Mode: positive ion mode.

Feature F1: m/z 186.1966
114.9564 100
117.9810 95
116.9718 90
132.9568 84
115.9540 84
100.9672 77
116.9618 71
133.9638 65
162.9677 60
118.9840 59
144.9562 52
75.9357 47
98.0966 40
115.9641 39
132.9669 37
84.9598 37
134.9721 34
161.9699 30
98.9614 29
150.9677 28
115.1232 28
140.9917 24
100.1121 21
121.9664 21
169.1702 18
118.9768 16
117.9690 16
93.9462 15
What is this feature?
Best ion formula, uncertain: C10H24N3+. This spectrum alone may not be enough to confirm it. Some main peaks are unassigned, so the spectrum may be mixed. Elutes at 13.0 min.

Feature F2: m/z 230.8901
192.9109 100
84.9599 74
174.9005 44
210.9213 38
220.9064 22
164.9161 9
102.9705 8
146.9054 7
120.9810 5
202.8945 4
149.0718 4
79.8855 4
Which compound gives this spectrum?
Reads as inorganic or metal-containing ion. (p = 0.80). Elutes at 13.0 min.

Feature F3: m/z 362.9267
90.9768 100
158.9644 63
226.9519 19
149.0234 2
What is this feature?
Probably not a sample metabolite as such: salt cluster ion, C5H5O10Na6+. (p = 0.94). Elutes at 12.5 min.

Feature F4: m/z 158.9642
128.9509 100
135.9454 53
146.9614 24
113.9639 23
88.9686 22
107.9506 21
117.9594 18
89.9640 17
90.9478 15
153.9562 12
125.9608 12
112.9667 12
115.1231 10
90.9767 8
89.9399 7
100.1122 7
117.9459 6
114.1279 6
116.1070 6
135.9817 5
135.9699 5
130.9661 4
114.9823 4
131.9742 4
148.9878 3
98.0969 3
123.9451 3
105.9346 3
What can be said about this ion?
Reads as inorganic or metal-containing ion. (p = 0.80). Elutes at 13.0 min.

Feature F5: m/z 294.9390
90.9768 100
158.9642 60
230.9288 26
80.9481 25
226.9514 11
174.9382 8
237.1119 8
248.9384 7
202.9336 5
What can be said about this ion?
Reads as inorganic or metal-containing ion. (p = 0.80). Elutes at 13.0 min.

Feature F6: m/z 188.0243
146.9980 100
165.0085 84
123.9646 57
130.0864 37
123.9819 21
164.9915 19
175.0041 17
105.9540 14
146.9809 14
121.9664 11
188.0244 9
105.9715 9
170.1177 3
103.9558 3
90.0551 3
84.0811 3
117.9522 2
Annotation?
Probably not a sample metabolite as such: iron adduct ion, FeC5H12N2O2+. (p = 0.81). Elutes at 13.0 min.

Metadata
Acquired on: Q Exactive
Study design: Cultures of the diatom Pseudo-nitzschia cuspidata treated with jasmonic acid were analysed by LC-MS on a Q Exactive, alongside domoic acid and related standards, blanks and QC runs.
Material: 7'-COOH-L-NGG
Run type: standard
Method: Q Exactive
Title: 220420 PcuspJA EnvMetabOrbi
Accession: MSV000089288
